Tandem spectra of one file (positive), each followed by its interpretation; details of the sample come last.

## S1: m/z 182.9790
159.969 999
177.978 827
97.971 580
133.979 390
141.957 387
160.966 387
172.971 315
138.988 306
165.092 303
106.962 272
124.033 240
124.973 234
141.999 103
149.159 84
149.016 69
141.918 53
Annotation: Reads as inorganic or metal-containing ion. This scan alone may not settle the call. tR 1.7 min.

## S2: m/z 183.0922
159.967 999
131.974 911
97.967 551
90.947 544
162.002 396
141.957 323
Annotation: Reads as inorganic or metal-containing ion. tR 1.4 min.

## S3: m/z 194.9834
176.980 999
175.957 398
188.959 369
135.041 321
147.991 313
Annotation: Reads as inorganic or metal-containing ion. This scan alone may not settle the call. tR 1.7 min.

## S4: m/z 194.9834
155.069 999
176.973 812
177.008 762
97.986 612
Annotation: Reads as inorganic or metal-containing ion. This scan alone may not settle the call. tR 1.7 min.

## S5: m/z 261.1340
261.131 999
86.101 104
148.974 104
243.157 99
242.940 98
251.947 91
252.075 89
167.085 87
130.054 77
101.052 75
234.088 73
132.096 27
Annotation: Ion formula probably C10H22NaO6+. This ion alone may not settle the call. tR 1.5 min.

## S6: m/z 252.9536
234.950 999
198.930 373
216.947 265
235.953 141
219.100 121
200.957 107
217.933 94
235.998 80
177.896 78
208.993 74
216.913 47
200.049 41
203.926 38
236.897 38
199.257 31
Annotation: Reads as inorganic or metal-containing ion. This scan alone may not settle the call. tR 0.9 min.

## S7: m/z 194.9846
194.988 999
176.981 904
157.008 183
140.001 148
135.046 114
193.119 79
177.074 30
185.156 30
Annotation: Reads as inorganic or metal-containing ion. This scan alone may not settle the call. tR 1.3 min.

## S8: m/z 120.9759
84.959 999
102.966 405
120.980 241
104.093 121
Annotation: Reads as inorganic or metal-containing ion. This scan alone may not settle the call. tR 1.0 min.

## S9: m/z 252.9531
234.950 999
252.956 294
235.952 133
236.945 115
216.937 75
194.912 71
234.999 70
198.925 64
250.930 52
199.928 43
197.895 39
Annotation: Reads as inorganic or metal-containing ion. tR 1.3 min.

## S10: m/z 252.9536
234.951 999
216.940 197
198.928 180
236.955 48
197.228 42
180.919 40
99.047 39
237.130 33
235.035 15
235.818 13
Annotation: Reads as inorganic or metal-containing ion. This scan alone may not settle the call. tR 1.7 min.

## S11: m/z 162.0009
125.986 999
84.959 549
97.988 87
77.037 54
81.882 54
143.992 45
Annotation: Reads as inorganic or metal-containing ion. This scan alone may not settle the call. tR 1.1 min.

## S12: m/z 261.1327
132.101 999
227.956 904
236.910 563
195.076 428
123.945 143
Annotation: Ion formula probably C10H22NaO6+. This ion alone may not settle the call. tR 1.5 min.

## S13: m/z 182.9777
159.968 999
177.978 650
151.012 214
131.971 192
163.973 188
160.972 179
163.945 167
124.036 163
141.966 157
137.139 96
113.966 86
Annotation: Reads as inorganic or metal-containing ion. This scan alone may not settle the call. tR 1.0 min.

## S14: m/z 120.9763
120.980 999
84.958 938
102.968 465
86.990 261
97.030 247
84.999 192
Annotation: Reads as inorganic or metal-containing ion. tR 1.1 min.

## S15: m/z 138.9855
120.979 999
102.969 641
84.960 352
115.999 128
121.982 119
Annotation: Reads as inorganic or metal-containing ion. This scan alone may not settle the call. tR 1.5 min.

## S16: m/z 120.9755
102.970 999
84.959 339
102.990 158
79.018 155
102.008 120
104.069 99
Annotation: Reads as inorganic or metal-containing ion. tR 0.9 min.

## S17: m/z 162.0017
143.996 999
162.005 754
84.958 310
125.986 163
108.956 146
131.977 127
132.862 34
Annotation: Reads as inorganic or metal-containing ion. This scan alone may not settle the call. tR 1.7 min.

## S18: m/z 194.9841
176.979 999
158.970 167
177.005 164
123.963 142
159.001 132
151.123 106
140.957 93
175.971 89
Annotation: Reads as inorganic or metal-containing ion. This scan alone may not settle the call. tR 1.1 min.

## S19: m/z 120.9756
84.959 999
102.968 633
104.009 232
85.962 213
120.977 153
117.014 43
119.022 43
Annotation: Reads as inorganic or metal-containing ion. This scan alone may not settle the call. tR 0.8 min.

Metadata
Organism: Homo sapiens
Instrument: maXis
Sample metadata: extract: ethanol-water 1:1; clinical group: healthy; material: facial skin swab; method: C18 reverse phase, ESI positive, maXis
Title: Shiseido skin samples
